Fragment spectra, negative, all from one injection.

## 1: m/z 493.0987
ion 315.0145: 1000
ion 493.0988: 778 (C22H21O13- precursor)
ion 287.0196: 487
ion 271.0469: 280 (C11H11O8-)
ion 211.0246: 177 (C9H7O6-)
ion 316.0200: 129
ion 330.0384: 118 (C16H10O8-•)
ion 169.0143: 116 (C7H5O5-)
ion 125.0244: 104 (C6H5O3-)
ion 59.0137: 102 (C2H3O2-)
ion 259.0243: 73 (C13H7O6-)
ion 331.0379: 55
ion 215.0343: 44
ion 71.0139: 40 (C3H3O2-)
ion 151.0032: 37
ion 288.0229: 37
ion 243.0297: 32
ion 113.0244: 31
ion 168.0065: 30
ion 231.0294: 29
ion 478.0721: 27
ion 75.0089: 26
ion 107.0139: 23
ion 85.0296: 22
ion 183.1030: 22
ion 187.0401: 21
ion 89.0244: 20
ion 139.1131: 20
Assignment: [M-H]- of C22H22O13; a weak lead is Laricitrin 3-O-glucoside, COc1cc(-c2oc3cc(O)cc(O)c3c(=O)c2OC2OC(CO)C(O)C(O)C2O)cc(O)c1O or something close to it. Class: Flavonoids. CE 27.5.
Possible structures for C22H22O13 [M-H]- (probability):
  35% Laricitrin 3-O-glucoside, COc1cc(-c2oc3cc(O)cc(O)c3c(=O)c2OC2OC(CO)C(O)C(O)C2O)cc(O)c1O
  65% other

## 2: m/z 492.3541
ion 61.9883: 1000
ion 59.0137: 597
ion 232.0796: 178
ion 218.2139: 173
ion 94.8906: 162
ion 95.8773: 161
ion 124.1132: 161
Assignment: Tentative formulas, best first: C25H50NO8- (57% of fragment height). Under C25H50NO8-: main product ions: 124.1132 C8H14N-, 59.0137 C2H3O2-. CE 27.5.

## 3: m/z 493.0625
ion 317.0301: 1000 (C15H9O8-)
ion 151.0037: 389
ion 178.9986: 251
ion 137.0245: 207 (C7H5O3-)
ion 493.0578: 170 (C21H17O14- precursor)
ion 169.0142: 138 (C7H5O5-)
ion 107.0139: 105
ion 125.0244: 95 (C6H5O3-)
ion 109.0295: 75 (C6H5O2-)
ion 318.0334: 61
ion 271.0238: 55
ion 163.0038: 41
ion 135.0451: 40 (C8H7O2-)
ion 299.0189: 39
ion 227.0348: 38
ion 65.0032: 37
ion 243.0296: 31
ion 313.0558: 31
ion 83.0139: 30
ion 63.0239: 26
ion 179.0342: 25
ion 165.0195: 24
Assignment: [M-H]- of C21H18O14; a weak lead is Myricetin 3-glucuronide, O=C(O)C1OC(Oc2c(-c3cc(O)c(O)c(O)c3)oc3cc(O)cc(O)c3c2=O)C(O)C(O)C1O or something close to it. Class: Flavonoids. CE 27.5.
Possible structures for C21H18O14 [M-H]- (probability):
  11% Myricetin 3-glucuronide, O=C(O)C1OC(Oc2c(-c3cc(O)c(O)c(O)c3)oc3cc(O)cc(O)c3c2=O)C(O)C(O)C1O
  89% other

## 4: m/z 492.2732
ion 295.2278: 1000 (C18H31O3-)
ion 492.2732: 687 (C23H43NO8P- precursor)
ion 78.9591: 379 (O3P-)
ion 277.2177: 208 (C18H29O2-)
ion 195.1393: 197 (C12H19O2-)
ion 196.0376: 143 (C5H11NO5P-)
ion 140.0116: 103 (C2H7NO4P-)
ion 296.2311: 94
ion 214.0487: 49 (C5H13NO6P-)
ion 61.9881: 41
ion 152.9960: 40 (C3H6O5P-)
ion 59.0137: 36
ion 125.0246: 36
ion 169.0136: 34
ion 113.0975: 33
ion 122.0008: 27
ion 57.0345: 22
ion 177.8839: 20
ion 325.2368: 20
Assignment: A weak lead: LPE 18:2;O, C23H44NO8P, [M-H]-. CE 27.5.

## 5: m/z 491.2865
ion 373.2592: 1000 (C20H37O6-)
ion 491.2861: 374 (C24H43O10- precursor)
ion 343.2487: 122 (C19H35O5-)
ion 215.1288: 118 (C11H19O4-)
ion 374.2627: 103
ion 59.0138: 54 (C2H3O2-)
ion 96.9602: 38
ion 185.1186: 36
ion 355.2492: 36
ion 71.0138: 20
ion 72.9930: 20
ion 157.1233: 20
ion 313.2386: 20
Assignment: Best ion formula, uncertain: C24H43O10-. CE 27.5.

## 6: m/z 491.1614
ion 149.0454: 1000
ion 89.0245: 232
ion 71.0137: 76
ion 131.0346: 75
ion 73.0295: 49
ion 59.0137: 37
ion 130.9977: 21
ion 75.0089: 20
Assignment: Low-mass fragments fit 89.0245 C3H5O3-, 71.0137 C3H3O2-. Possible markers: 89.0245 (lactate). Tentative formulas, best first: C30H23N2O5- (88% of fragment height). CE 27.5.

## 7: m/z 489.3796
ion 59.0138: 1000 (C2H3O2-)
ion 478.4919: 45
ion 96.9597: 44
ion 187.0699: 36
ion 443.3131: 35
Assignment: Best ion formula, uncertain: C27H53O7-. CE 27.5.

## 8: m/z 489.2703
ion 371.2436: 1000 (C20H35O6-)
ion 489.2719: 283 (C24H41O10- precursor)
ion 169.0142: 116 (C7H5O5-)
ion 59.0131: 114 (C2H3O2-)
ion 125.0243: 90 (C6H5O3-)
ion 341.2332: 90 (C19H33O5-)
ion 372.2460: 89
ion 171.1025: 85 (C9H15O3-)
ion 163.0759: 45 (C10H11O2-)
ion 71.0131: 42 (C3H3O2-)
ion 185.1180: 40 (C10H17O3-)
ion 125.0971: 38
ion 137.0242: 35
ion 61.9877: 34
ion 97.0652: 23
ion 173.0445: 20
ion 325.0565: 20
Assignment: Best ion formula, uncertain: C24H41O10-. CE 27.5.

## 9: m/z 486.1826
ion 341.1087: 1000 (C12H21O11-)
ion 144.0667: 982 (C6H10NO3-)
ion 144.0304: 432 (C5H6NO4-)
ion 59.0138: 394 (C2H3O2-)
ion 89.0245: 371 (C3H5O3-)
ion 71.0138: 252 (C3H3O2-)
ion 179.0564: 189 (C6H11O6-)
ion 145.0613: 181
ion 113.0243: 121 (C5H5O3-)
ion 101.0242: 118 (C4H5O3-)
ion 119.0349: 98 (C4H7O4-)
ion 82.0298: 82 (C4H4NO-)
ion 87.0088: 56 (C3H3O3-)
ion 85.0294: 54 (C4H5O2-)
ion 126.0196: 54 (C5H4NO3-)
ion 342.1117: 44
ion 142.0511: 40 (C6H8NO3-)
ion 161.0452: 37
ion 100.0409: 36
ion 73.0293: 31
ion 131.0352: 29
ion 125.0239: 28
ion 127.0515: 28
ion 143.0355: 26
ion 169.0134: 26
ion 175.0253: 25
ion 191.0553: 25
ion 94.8959: 22
Assignment: Best ion formula, uncertain: C18H32NO14-. CE 27.5.

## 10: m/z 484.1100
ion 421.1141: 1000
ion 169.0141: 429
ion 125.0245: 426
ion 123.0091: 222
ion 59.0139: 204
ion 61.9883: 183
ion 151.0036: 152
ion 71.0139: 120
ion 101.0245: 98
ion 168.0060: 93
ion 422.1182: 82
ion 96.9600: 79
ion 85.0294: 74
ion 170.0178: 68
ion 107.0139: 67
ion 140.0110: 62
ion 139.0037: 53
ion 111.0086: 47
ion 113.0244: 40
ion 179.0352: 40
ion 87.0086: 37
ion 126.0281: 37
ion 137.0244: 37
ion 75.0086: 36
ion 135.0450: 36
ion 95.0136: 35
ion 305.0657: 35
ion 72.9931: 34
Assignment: Low-mass fragments fit 125.0245 C6H5O3-, 101.0245 C4H5O3-, 85.0294 C4H5O2-, 71.0139 C3H3O2-, 59.0139 C2H3O2-. CE 27.5.

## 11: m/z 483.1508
ion 59.0138: 1000 (C2H3O2-)
ion 71.0139: 30
ion 125.0248: 24
ion 169.0147: 24
Assignment: Best ion formula, uncertain: C22H27O12-. CE 27.5.

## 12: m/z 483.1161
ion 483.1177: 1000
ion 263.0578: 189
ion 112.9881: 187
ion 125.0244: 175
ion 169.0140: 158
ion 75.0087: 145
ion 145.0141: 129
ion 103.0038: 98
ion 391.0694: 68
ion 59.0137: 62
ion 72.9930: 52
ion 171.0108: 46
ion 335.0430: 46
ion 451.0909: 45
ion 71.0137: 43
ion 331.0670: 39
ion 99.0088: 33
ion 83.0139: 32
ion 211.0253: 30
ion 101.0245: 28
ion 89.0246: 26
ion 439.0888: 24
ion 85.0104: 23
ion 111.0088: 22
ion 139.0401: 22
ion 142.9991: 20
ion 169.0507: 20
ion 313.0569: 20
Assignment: Losses from the precursor: CH4O to 451.0909. Low-mass fragments fit 169.0507 C8H9O4-, 142.9991 C5H3O5-, 139.0401 C7H7O3-, 125.0244 C6H5O3-, 111.0088 C5H3O3-, 103.0038 C3H3O4-, 101.0245 C4H5O3-, 99.0088 C4H3O3-, 89.0246 C3H5O3-, 83.0139 C4H3O2-, 75.0087 C2H3O3-, 72.9930 C2HO3-, 71.0137 C3H3O2-, 59.0137 C2H3O2-. Tentative formulas, best first: C22H19N4O9- (96% of fragment height). CE 27.5.

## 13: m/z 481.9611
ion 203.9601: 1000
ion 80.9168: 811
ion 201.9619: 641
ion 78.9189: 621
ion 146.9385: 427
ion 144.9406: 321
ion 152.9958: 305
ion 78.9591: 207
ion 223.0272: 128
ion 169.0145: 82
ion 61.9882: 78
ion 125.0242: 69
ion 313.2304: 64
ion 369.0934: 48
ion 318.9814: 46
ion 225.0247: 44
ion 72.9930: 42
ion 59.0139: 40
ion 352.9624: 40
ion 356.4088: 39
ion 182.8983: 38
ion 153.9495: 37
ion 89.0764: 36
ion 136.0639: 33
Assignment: Reads as inorganic or metal-containing ion. CE 27.5.

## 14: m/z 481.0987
ion 193.0142: 1000 (C9H5O5-)
ion 151.0036: 584
ion 125.0245: 537 (C6H5O3-)
ion 175.0037: 417
ion 319.0458: 343 (C15H11O8-)
ion 153.0193: 273 (C7H5O4-)
ion 419.1192: 249
ion 301.0354: 218 (C15H9O7-)
ion 178.9987: 201
ion 463.0882: 179 (C21H19O12-)
ion 341.0513: 176 (C14H13O10-)
ion 169.0139: 154 (C7H5O5-)
ion 464.1207: 129
ion 181.0143: 119 (C8H5O5-)
ion 137.0246: 104 (C7H5O3-)
ion 191.0348: 100 (C10H7O4-)
ion 107.0138: 98
ion 109.0296: 96 (C6H5O2-)
ion 203.0827: 90
ion 147.0090: 89
ion 257.0461: 75 (C14H9O5-)
ion 313.0565: 73 (C13H13O9-)
ion 215.0347: 70 (C12H7O4-)
ion 165.0191: 68 (C8H5O4-)
ion 283.0252: 65
ion 65.0033: 64 (C4HO-)
ion 59.0138: 63 (C2H3O2-)
ion 83.0141: 61 (C4H3O2-)
Assignment: [M-H]- of C21H22O13; a weak lead is O=C1c2c(O)cc(OC3OC(CO)C(O)C(O)C3O)cc2OC(c2cc(O)c(O)c(O)c2)C1O or something close to it. Class: Flavonoids. CE 27.5.
Possible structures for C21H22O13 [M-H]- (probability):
  26% O=C1c2c(O)cc(OC3OC(CO)C(O)C(O)C3O)cc2OC(c2cc(O)c(O)c(O)c2)C1O
  74% other

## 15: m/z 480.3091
ion 255.2328: 1000 (C16H31O2-)
ion 78.9590: 208 (O3P-)
ion 480.3092: 202 (C23H47NO7P- precursor)
ion 224.0693: 87 (C7H15NO5P-)
ion 256.2362: 76
ion 152.9959: 34
ion 168.0431: 27
ion 245.0431: 21
Assignment: C23H47NO7P-; most likely C23H48NO7P as [M-H]-. No structure assigned. CE 27.5.
Possible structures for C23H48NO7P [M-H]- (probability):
  30% CCCCCCCCCCCCCCCC(=O)OCC(O)COP(=O)(O)OCCN(C)C
  70% other

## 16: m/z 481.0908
ion 59.0139: 1000 (C2H3O2-)
ion 125.0245: 494 (C6H5O3-)
ion 169.0143: 491 (C7H5O5-)
ion 136.0531: 480 (C8H8O2-•)
ion 61.9883: 468
ion 165.0921: 396 (C10H13O2-)
ion 85.0297: 364 (C4H5O2-)
ion 149.0608: 313 (C9H9O2-)
ion 152.9960: 312 (C4H6ClO4-)
ion 78.9590: 306 (CClO2-)
ion 71.0139: 227 (C3H3O2-)
ion 167.0344: 212 (C8H7O4-)
ion 101.0242: 167 (C4H5O3-)
ion 424.4552: 161
ion 318.0290: 159
ion 334.2242: 155
ion 309.7585: 154
ion 99.0087: 148 (C4H3O3-)
ion 137.0242: 147 (C7H5O3-)
ion 123.0085: 146
ion 151.0766: 145 (C9H11O2-)
ion 135.0452: 139 (C8H7O2-)
ion 65.0428: 135
ion 264.9719: 129
ion 72.8953: 127
ion 278.7736: 126
Assignment: Best ion formula, uncertain: C22H22ClO10-. CE 27.5.

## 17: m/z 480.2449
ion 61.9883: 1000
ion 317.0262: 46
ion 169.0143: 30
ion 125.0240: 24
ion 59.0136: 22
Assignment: Tentative formulas, best first: C21H38NO11- (64% of fragment height). CE 27.5.

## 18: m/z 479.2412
ion 311.2224: 1000 (C18H31O4-)
ion 479.2416: 864 (C22H40O9P- precursor)
ion 316.0227: 482
ion 78.9590: 388 (O3P-)
ion 271.0240: 249
ion 167.0116: 235 (C4H8O5P-)
ion 110.9852: 224 (CH4O4P-)
ion 211.1339: 219 (C12H19O3-)
ion 317.0297: 160
ion 312.2248: 131
ion 287.0197: 123
ion 293.2112: 106
ion 185.0218: 105 (C4H10O6P-)
ion 197.1180: 89 (C11H17O3-)
ion 151.0030: 88
ion 163.0762: 86 (C10H11O2-)
ion 181.1243: 60 (C11H17O2-)
ion 178.9979: 57
ion 61.9882: 54
ion 199.1331: 54
ion 148.0525: 50
ion 129.0921: 49 (C7H13O2-)
ion 99.0814: 47 (C6H11O-)
ion 259.0243: 45
ion 150.0691: 44
ion 183.1380: 43
ion 96.9601: 42
ion 214.0263: 40
Assignment: Best ion formula, uncertain: C22H40O9P-. CE 27.5.
Possible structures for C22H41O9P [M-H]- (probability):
  15% CCCCCC1OC1CC1OC1CCCCCCCC(=O)OCC(O)COP(=O)(O)OC (in silico)
  85% other

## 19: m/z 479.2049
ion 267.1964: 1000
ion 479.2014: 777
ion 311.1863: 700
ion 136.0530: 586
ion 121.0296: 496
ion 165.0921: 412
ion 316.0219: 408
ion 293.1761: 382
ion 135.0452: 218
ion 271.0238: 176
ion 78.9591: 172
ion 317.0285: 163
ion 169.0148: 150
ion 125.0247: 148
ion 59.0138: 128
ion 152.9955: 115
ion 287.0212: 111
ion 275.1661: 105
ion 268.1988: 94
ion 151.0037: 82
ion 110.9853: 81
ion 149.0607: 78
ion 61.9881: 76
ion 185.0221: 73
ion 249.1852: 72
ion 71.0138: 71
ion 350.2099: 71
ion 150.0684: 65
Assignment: Tentative formulas, best first: C21H36O10P- (79% of fragment height). Top candidate: [M-H]- of C21H37O10P. Under C21H36O10P-: assigned ions: 311.1863 C17H27O5-, 293.1761 C17H25O4-, 275.1661 C17H23O3-, 267.1964 C16H27O3-, 185.0221 C4H10O6P-, 169.0148 C7H5O5-, 165.0921 C10H13O2-, 152.9955 C3H6O5P-, 149.0607 C9H9O2-, 135.0452 C8H7O2-, 125.0247 C6H5O3-, 121.0296 C7H5O2-, 110.9853 CH4O4P-, 78.9591 O3P-, 71.0138 C3H3O2-, 59.0138 C2H3O2-. CE 27.5.

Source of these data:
Source given for the study: Calliandra haematocephala
Mass spectrometer: Q Exactive
Project: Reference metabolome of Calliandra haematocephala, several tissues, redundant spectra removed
